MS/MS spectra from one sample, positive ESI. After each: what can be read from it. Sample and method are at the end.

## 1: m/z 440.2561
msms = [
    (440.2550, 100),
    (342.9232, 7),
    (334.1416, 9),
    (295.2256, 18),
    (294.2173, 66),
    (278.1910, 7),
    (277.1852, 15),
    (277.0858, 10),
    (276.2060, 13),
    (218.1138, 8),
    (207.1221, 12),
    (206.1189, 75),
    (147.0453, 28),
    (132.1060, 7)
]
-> Ion C25H34N3O4+, likely [M+H]+ of C25H33N3O4; structure open. Observed at 2.6 min.
Chance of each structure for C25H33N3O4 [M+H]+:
- O=C(C=Cc1ccc(O)cc1)NCCCCNCCCNC(=O)CCc1ccc(O)cc1 (in silico), p=0.13
- something else, p=0.87
Annotated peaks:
- 147.0453 C9H7O2+
- 206.1189 C12H16NO2+
- 218.1138 C8H16N3O4+
- 276.2060 C16H26N3O+
- 294.2173 C16H28N3O2+
- 440.2550 precursor

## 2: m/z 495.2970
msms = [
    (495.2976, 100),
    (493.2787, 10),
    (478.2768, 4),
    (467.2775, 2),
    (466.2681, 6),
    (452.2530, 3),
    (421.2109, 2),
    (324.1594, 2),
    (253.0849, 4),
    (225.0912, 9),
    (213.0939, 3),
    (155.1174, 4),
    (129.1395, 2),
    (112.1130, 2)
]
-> Ion C28H39N4O4+, likely [M+H]+ of C28H38N4O4; structure open. Observed at 2.3 min.
Chance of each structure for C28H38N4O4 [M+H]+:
- O=C1CC2NCCCNCCCCN(CCCN1)C(=O)CCc1ccc(O)c(c1)Oc1ccc2cc1 (in silico), p=0.08
- O=C1CC2NCCCNCCCCN(CCCN1)C(=O)C(Cc1ccc(O)cc1)c1cc2ccc1O (in silico), p=0.03
- something else, p=0.89
Annotated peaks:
- 112.1130 C7H14N+
- 129.1395 C7H17N2+
- 155.1174 C8H15N2O+
- 225.0912 C15H13O2+
- 253.0849 C16H13O3+
- 324.1594 C20H22NO3+
- 421.2109 C25H29N2O4+ loss of C3H10N2
- 452.2530 C26H34N3O4+ loss of C2H5N
- 466.2681 C27H36N3O4+ loss of CH3N
- 495.2976 precursor

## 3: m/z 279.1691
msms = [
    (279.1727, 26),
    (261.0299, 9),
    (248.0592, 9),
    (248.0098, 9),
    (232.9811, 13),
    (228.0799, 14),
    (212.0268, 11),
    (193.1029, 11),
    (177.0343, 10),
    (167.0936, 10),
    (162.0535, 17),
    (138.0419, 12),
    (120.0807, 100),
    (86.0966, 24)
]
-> Ion C15H23N2O3+, likely [M+H]+ of C15H22N2O3; structure open. Class: Carboxylic acids and derivatives. A better scan would help confirm this. Observed at 2.5 min.
Annotated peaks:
- 86.0966 C5H12N+
- 120.0807 C8H10N+
- 279.1727 precursor

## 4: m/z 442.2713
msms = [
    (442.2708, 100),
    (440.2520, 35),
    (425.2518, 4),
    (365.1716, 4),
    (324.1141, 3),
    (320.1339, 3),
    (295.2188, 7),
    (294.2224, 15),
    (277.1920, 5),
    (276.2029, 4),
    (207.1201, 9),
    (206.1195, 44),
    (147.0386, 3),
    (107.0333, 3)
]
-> Tentative composition C25H36N3O4+. A better scan would help confirm this. Observed at 2.6 min.

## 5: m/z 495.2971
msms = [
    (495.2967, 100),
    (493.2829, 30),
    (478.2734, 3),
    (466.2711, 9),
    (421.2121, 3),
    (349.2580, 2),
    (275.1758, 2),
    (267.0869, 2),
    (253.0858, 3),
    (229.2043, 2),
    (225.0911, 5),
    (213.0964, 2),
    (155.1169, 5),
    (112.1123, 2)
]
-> Ion C28H39N4O4+, likely [M+H]+ of C28H38N4O4; structure open. Observed at 2.3 min.

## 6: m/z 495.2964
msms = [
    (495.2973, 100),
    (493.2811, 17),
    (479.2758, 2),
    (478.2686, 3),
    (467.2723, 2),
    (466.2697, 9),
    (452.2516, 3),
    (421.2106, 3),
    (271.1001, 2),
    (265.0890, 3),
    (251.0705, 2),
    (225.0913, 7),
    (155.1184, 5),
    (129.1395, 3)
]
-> Ion C28H39N4O4+, likely [M+H]+ of C28H38N4O4; structure open. Class: Macrolactams. Observed at 2.3 min.
Chance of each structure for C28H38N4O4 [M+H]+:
- O=C1CC(c2ccc(O)cc2)NCCCNCCCCN(C(=O)C=Cc2ccc(O)cc2)CCCN1, p=0.09
- O=C1CC2NCCCNCCCCN(CCCN1)C(=O)CCc1ccc(O)c(c1)Oc1ccc2cc1 (in silico), p=0.09
- something else, p=0.82
Annotated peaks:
- 129.1395 C7H17N2+
- 155.1184 C8H15N2O+
- 225.0913 C15H13O2+
- 251.0705 C16H11O3+
- 421.2106 C25H29N2O4+ loss of C3H10N2
- 452.2516 C26H34N3O4+ loss of C2H5N
- 466.2697 C27H36N3O4+ loss of CH3N
- 478.2686 C28H36N3O4+ loss of NH3
- 495.2973 precursor

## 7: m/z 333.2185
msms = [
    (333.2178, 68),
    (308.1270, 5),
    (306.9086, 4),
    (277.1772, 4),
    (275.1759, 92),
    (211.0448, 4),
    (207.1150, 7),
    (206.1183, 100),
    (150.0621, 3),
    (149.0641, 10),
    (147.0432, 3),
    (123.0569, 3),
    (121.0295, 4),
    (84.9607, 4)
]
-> Candidate ion formulas, none certain: C19H29N2O3+, score 0.24. Observed at 1.8 min.

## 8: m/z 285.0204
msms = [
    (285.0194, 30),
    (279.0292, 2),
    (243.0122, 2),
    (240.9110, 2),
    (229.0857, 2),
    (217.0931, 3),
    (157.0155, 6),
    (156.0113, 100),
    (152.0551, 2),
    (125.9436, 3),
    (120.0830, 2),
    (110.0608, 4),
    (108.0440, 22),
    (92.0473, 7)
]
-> Likely Sulfachloropyridazine, Nc1ccc(S(=O)(=O)Nc2ccc(Cl)nn2)cc1 (C10H9ClN4O2S, [M+H]+). Class: Benzene and substituted derivatives. Observed at 2.5 min.
Chance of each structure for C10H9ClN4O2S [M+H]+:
- Sulfachloropyridazine, Nc1ccc(S(=O)(=O)Nc2ccc(Cl)nn2)cc1, p=0.88
- Sulfaclozine, Nc1ccc(S(=O)(=O)Nc2cncc(Cl)n2)cc1, p=0.04
- something else, p=0.08
Annotated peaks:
- 108.0440 C6H6NO+
- 110.0608 C6H8NO+
- 156.0113 C6H6NO2S+ (piece *S(=O)(=O)c1ccc(N)cc1)
- 285.0194 precursor

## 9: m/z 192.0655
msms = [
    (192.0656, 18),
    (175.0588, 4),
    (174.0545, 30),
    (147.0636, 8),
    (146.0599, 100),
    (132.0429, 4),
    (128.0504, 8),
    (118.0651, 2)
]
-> Likely (2-oxo-2,3-dihydro-1H-indol-3-yl)acetic acid, O=C(O)CC1C(O)=Nc2ccccc21 (C10H9NO3, [M+H]+). Class: Indoles and derivatives. Observed at 2.1 min.
Chance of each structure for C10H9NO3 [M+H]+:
- (2-oxo-2,3-dihydro-1H-indol-3-yl)acetic acid, O=C(O)CC1C(O)=Nc2ccccc21, p=0.78
- 4-hydroxy-1,2-dihydroquinoline-2-carboxylic acid, O=C(O)C1C=C(O)c2ccccc2N1, p=0.03
- something else, p=0.19
Annotated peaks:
- 128.0504 C9H6N+ loss of CH2O2 + H2O
- 146.0599 C9H8NO+ loss of CH2O2
- 174.0545 C10H8NO2+ loss of H2O
- 192.0656 precursor

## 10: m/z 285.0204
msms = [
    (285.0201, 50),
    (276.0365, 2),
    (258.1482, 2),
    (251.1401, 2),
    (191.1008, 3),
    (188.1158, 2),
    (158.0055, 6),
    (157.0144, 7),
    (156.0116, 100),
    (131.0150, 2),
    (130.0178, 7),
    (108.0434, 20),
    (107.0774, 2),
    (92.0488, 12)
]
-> Likely Sulfachloropyridazine, Nc1ccc(S(=O)(=O)Nc2ccc(Cl)nn2)cc1 (C10H9ClN4O2S, [M+H]+). Class: Benzene and substituted derivatives. Observed at 2.5 min.
Chance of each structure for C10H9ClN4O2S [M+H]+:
- Sulfachloropyridazine, Nc1ccc(S(=O)(=O)Nc2ccc(Cl)nn2)cc1, p=0.87
- Sulfaclozine, Nc1ccc(S(=O)(=O)Nc2cncc(Cl)n2)cc1, p=0.04
- something else, p=0.09
Annotated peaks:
- 92.0488 C6H6N+ (piece *c1ccc(N)cc1)
- 156.0116 C6H6NO2S+ (piece *S(=O)(=O)c1ccc(N)cc1)
- 285.0201 precursor

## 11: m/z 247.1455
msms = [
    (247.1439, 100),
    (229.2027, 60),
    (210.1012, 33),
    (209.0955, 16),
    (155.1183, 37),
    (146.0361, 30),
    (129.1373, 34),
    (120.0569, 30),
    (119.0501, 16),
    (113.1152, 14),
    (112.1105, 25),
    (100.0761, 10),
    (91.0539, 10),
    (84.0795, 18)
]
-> Tentative composition C14H19N2O2+. A better scan would help confirm this. Observed at 2.5 min.

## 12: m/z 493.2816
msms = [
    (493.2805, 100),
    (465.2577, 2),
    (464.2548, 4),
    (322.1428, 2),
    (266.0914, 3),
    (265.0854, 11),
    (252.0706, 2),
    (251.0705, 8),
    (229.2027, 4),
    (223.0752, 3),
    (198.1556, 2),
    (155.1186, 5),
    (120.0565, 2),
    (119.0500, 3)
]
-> Tentatively O=C1CC2NCCCNCCCCN(CCCN1)C(=O)C1c3c(cccc32)OC1c1ccc(O)cc1 or a related isomer (C28H36N4O4, [M+H]+). Observed at 2.5 min.
Chance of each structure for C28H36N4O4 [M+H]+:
- O=C1C2c3cc(ccc3OC2c2ccc(O)cc2)C2CC(O)=NCCCN1CCCCNCCCN2, p=0.27
- O=C1CC2NCCCNCCCCN(CCCN1)C(=O)C=Cc1ccc(O)c(c1)Oc1ccc2cc1, p=0.15
- O=C1CC2NCCCNCCCCN(CCCN1)C(=O)C1c3c(cccc32)OC1c1ccc(O)cc1, p=0.14
- something else, p=0.44
Annotated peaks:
- 119.0500 C8H7O+
- 120.0565 C6H6N3+
- 155.1186 C8H15N2O+
- 223.0752 C15H11O2+
- 229.2027 C11H25N4O+
- 251.0705 C16H11O3+
- 265.0854 C17H13O3+
- 322.1428 C20H20NO3+
- 464.2548 C27H34N3O4+ loss of CH3N
- 493.2805 precursor

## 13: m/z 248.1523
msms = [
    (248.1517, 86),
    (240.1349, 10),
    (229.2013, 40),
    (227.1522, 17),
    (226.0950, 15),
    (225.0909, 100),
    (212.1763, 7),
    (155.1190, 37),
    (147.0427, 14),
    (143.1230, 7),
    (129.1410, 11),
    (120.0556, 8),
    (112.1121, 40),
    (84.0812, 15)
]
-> Fragments with one fitting formula: 155.1190 C8H15N2O+, 112.1121 C7H14N+, 84.0812 C5H10N+. Observed at 2.3 min.

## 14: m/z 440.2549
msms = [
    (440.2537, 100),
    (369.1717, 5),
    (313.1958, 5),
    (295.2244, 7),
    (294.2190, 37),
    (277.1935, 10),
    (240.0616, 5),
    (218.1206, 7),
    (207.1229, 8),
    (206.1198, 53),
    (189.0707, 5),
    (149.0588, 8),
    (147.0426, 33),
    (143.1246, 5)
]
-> Ion C25H34N3O4+, likely [M+H]+ of C25H33N3O4; structure open. Class: Cinnamic acids and derivatives. Observed at 2.5 min.
Chance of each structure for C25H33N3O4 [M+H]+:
- NCCCCN(CCCNC(=O)CCc1ccc(O)cc1)C(=O)C=Cc1ccc(O)cc1 (in silico), p=0.13
- O=C(C=Cc1ccc(O)cc1)NCCCCNCCCNC(=O)CCc1ccc(O)cc1 (in silico), p=0.09
- something else, p=0.78
Annotated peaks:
- 149.0588 C9H9O2+
- 189.0707 C15H9+
- 277.1935 C21H25+
- 294.2190 C16H28N3O2+
- 313.1958 C24H25+
- 440.2537 precursor

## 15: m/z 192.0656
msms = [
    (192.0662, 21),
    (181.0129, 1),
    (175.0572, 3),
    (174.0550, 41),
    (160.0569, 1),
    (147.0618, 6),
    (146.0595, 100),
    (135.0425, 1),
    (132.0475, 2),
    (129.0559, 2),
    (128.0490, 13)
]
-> Likely (2-oxo-2,3-dihydro-1H-indol-3-yl)acetic acid, O=C(O)CC1C(O)=Nc2ccccc21 (C10H9NO3, [M+H]+). Class: Indoles and derivatives. Observed at 2.1 min.
Chance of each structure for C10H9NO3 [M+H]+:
- (2-oxo-2,3-dihydro-1H-indol-3-yl)acetic acid, O=C(O)CC1C(O)=Nc2ccccc21, p=0.78
- 4-hydroxy-1,2-dihydroquinoline-2-carboxylic acid, O=C(O)C1C=C(O)c2ccccc2N1, p=0.03
- something else, p=0.19
Annotated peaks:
- 128.0490 C9H6N+ loss of CH2O2 + H2O
- 146.0595 C9H8NO+ loss of CH2O2
- 174.0550 C10H8NO2+ loss of H2O
- 192.0662 precursor

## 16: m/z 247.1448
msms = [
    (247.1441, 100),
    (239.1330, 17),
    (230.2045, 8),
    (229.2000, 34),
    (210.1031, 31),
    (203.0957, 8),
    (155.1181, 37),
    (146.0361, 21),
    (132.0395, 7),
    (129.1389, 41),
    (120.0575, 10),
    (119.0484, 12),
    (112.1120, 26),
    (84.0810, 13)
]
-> Tentative composition C14H19N2O2+. A better scan would help confirm this. Observed at 2.5 min.

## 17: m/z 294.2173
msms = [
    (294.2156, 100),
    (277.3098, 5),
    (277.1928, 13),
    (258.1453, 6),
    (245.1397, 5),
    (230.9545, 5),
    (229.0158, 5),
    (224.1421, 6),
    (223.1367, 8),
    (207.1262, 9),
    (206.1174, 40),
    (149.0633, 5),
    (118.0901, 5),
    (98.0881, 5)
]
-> Tentative composition C16H28N3O2+. Observed at 2.7 min.

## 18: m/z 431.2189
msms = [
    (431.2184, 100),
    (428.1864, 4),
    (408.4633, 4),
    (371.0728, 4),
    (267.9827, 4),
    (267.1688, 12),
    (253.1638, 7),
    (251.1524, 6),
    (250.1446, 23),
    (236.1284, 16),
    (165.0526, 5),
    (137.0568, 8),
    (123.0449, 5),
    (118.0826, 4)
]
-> Tentative composition C23H31N2O6+. A better scan would help confirm this. Observed at 2.8 min.
Annotated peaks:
- 123.0449 C7H7O2+
- 137.0568 C3H9N2O4+
- 236.1284 C13H18NO3+
- 250.1446 C14H20NO3+
- 253.1638 C11H25O6+
- 267.1688 C14H23N2O3+
- 431.2184 precursor

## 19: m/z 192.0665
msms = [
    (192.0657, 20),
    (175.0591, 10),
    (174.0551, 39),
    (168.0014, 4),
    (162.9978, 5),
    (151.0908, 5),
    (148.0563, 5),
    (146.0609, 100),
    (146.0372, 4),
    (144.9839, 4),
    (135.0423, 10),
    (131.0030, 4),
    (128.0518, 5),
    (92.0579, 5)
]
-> Tentatively (2-oxo-2,3-dihydro-1H-indol-3-yl)acetic acid, O=C(O)CC1C(O)=Nc2ccccc21 (C10H9NO3, [M+H]+). A better scan would help confirm this. Observed at 2.1 min.
Chance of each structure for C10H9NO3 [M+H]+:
- (2-oxo-2,3-dihydro-1H-indol-3-yl)acetic acid, O=C(O)CC1C(O)=Nc2ccccc21, p=0.56
- 5-hydroxyindole-3-acetic acid, O=C(O)Cc1c[nH]c2ccc(O)cc12, p=0.04
- something else, p=0.40
Annotated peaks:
- 146.0609 C9H8NO+ loss of CH2O2
- 174.0551 C10H8NO2+ loss of H2O
- 192.0657 precursor

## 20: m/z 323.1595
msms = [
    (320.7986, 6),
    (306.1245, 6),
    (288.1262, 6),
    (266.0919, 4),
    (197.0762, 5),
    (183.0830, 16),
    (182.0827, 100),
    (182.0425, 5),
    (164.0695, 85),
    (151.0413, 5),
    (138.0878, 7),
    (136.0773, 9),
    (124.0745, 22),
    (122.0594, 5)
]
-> Tentative composition C16H23N2O5+. Observed at 2.6 min.
Annotated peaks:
- 122.0594 C7H8NO+
- 124.0745 C7H10NO+
- 164.0695 C9H10NO2+
- 182.0827 C9H12NO3+

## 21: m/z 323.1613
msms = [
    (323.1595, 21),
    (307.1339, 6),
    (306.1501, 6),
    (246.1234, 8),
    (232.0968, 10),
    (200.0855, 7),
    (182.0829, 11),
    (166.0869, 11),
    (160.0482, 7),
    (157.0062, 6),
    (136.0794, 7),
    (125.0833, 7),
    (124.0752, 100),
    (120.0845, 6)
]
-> Tentative composition C16H23N2O5+. A better scan would help confirm this. Observed at 2.3 min.
Annotated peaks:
- 124.0752 C7H10NO+
- 166.0869 C9H12NO2+
- 232.0968 C13H14NO3+ loss of C3H9NO2
- 323.1595 precursor

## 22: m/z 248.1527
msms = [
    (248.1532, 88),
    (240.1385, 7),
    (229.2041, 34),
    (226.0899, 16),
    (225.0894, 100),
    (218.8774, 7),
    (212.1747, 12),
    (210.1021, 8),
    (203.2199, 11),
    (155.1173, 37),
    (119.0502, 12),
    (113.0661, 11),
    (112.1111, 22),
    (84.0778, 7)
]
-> Mass differences fit HCl to 212.1747. Fragments with one fitting formula: 112.1111 C7H14N+. Observed at 2.3 min.

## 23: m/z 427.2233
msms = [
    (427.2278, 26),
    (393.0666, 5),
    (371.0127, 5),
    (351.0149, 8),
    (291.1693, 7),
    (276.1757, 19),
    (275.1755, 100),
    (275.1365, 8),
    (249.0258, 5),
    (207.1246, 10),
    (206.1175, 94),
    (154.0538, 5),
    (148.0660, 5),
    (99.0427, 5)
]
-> Tentative composition C24H31N2O5+. Observed at 2.4 min.
Annotated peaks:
- 206.1175 C12H16NO2+
- 275.1755 C16H23N2O2+
- 276.1757 C20H22N+
- 291.1693 C16H23N2O3+
- 427.2278 precursor

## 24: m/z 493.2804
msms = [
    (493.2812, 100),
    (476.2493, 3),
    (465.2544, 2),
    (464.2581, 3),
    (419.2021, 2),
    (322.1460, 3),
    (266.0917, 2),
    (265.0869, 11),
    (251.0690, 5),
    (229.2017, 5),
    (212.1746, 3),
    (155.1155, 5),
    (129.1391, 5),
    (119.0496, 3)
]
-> Tentatively O=C1C2c3cc(ccc3OC2c2ccc(O)cc2)C2CC(O)=NCCCN1CCCCNCCCN2 or a related isomer (C28H36N4O4, [M+H]+). A better scan would help confirm this. Observed at 2.4 min.
Chance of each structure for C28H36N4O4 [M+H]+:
- O=C1C2c3cc(ccc3OC2c2ccc(O)cc2)C2CC(O)=NCCCN1CCCCNCCCN2, p=0.38
- O=C1CC2NCCCNCCCCN(CCCN1)C(=O)C1c3c(cccc32)OC1c1ccc(O)cc1, p=0.11
- O=C1CC2NCCCNCCCCN(CCCN1)C(=O)C=Cc1ccc(O)c(c1)Oc1ccc2cc1, p=0.05
- something else, p=0.46
Annotated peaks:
- 119.0496 C8H7O+
- 129.1391 C7H17N2+
- 212.1746 C11H22N3O+
- 229.2017 C11H25N4O+
- 265.0869 C17H13O3+
- 322.1460 C20H20NO3+
- 464.2581 C27H34N3O4+ loss of CH3N
- 493.2812 precursor

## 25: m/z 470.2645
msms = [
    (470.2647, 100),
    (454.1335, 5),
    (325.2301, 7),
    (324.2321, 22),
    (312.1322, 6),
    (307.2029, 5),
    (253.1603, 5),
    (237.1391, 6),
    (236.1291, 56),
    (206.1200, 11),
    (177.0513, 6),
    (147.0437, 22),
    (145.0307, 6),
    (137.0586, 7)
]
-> Ion C26H36N3O5+, likely [M+H]+ of C26H35N3O5; structure open. A better scan would help confirm this. Observed at 2.7 min.
Annotated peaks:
- 147.0437 C9H7O2+
- 177.0513 C5H9N2O5+
- 236.1291 C13H18NO3+
- 237.1391 C16H17N2+
- 253.1603 C18H21O+
- 307.2029 C17H27N2O3+
- 312.1322 C17H18N3O3+
- 324.2321 C22H30NO+
- 325.2301 C21H29N2O+
- 470.2647 precursor

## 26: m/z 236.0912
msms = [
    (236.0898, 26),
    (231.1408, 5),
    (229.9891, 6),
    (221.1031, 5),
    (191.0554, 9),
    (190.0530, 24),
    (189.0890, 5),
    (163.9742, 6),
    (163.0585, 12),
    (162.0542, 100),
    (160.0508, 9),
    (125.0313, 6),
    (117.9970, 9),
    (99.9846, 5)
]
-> Ion C12H14NO4+, likely [M+H]+ of C12H13NO4; structure open. A better scan would help confirm this. Observed at 2.9 min.
Annotated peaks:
- 162.0542 C9H8NO2+ loss of C3H6O2
- 236.0898 precursor

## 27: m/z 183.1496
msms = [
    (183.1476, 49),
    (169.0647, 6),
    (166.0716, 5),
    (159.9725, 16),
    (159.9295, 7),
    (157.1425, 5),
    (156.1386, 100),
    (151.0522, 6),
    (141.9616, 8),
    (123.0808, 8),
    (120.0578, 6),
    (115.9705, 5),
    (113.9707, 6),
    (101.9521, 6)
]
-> Ion C10H19N2O+, likely [M+H]+ of C10H18N2O; structure open. A better scan would help confirm this. Observed at 3.0 min.
Annotated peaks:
- 123.0808 C8H11O+ loss of C2H8N2
- 156.1386 C9H18NO+ loss of HCN
- 183.1476 precursor

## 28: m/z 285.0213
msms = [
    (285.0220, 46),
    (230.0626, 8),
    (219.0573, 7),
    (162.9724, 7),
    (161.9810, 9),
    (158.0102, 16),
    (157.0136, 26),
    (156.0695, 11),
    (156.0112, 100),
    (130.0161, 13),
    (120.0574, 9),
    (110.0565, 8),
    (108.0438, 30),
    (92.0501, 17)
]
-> Likely Sulfachloropyridazine, Nc1ccc(S(=O)(=O)Nc2ccc(Cl)nn2)cc1 (C10H9ClN4O2S, [M+H]+). Class: Benzene and substituted derivatives. Observed at 2.5 min.
Chance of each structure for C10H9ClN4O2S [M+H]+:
- Sulfachloropyridazine, Nc1ccc(S(=O)(=O)Nc2ccc(Cl)nn2)cc1, p=0.86
- Sulfaclozine, Nc1ccc(S(=O)(=O)Nc2cncc(Cl)n2)cc1, p=0.04
- something else, p=0.10
Annotated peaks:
- 92.0501 C6H6N+ (piece *c1ccc(N)cc1)
- 108.0438 C6H6NO+
- 130.0161 C4H5ClN3+ (piece *Nc1ccc(Cl)nn1)
- 156.0112 C6H6NO2S+ (piece *S(=O)(=O)c1ccc(N)cc1)
- 162.9724 C4H4ClN2OS+
- 285.0220 precursor

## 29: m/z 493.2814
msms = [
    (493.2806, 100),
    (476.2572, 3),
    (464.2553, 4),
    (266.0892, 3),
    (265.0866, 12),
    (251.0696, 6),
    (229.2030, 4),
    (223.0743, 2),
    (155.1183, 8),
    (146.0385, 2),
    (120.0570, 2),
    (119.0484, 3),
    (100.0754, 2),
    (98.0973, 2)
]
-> Tentatively O=C1CC2NCCCNCCCCN(CCCN1)C(=O)C1c3c(cccc32)OC1c1ccc(O)cc1 or a related isomer (C28H36N4O4, [M+H]+). Observed at 2.5 min.
Chance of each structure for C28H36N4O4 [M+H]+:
- O=C1C2c3cc(ccc3OC2c2ccc(O)cc2)C2CC(O)=NCCCN1CCCCNCCCN2, p=0.27
- O=C1CC2NCCCNCCCCN(CCCN1)C(=O)C=Cc1ccc(O)c(c1)Oc1ccc2cc1, p=0.15
- O=C1CC2NCCCNCCCCN(CCCN1)C(=O)C1c3c(cccc32)OC1c1ccc(O)cc1, p=0.14
- something else, p=0.44
Annotated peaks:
- 98.0973 C6H12N+
- 100.0754 C5H10NO+
- 119.0484 C8H7O+
- 155.1183 C8H15N2O+
- 229.2030 C11H25N4O+
- 251.0696 C16H11O3+
- 265.0866 C17H13O3+
- 464.2553 C27H34N3O4+ loss of CH3N
- 476.2572 C28H34N3O4+ loss of NH3
- 493.2806 precursor

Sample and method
Organism or sample type: Homo sapiens
Mass spectrometer: impact
Sample: time: day 24; clinical group: healthy; method: C18 reverse phase, ESI positive, Maxis Impact HD; material: feces; extract: ethanol-water (9:1)
Data set: Malawi Legume Study
MassIVE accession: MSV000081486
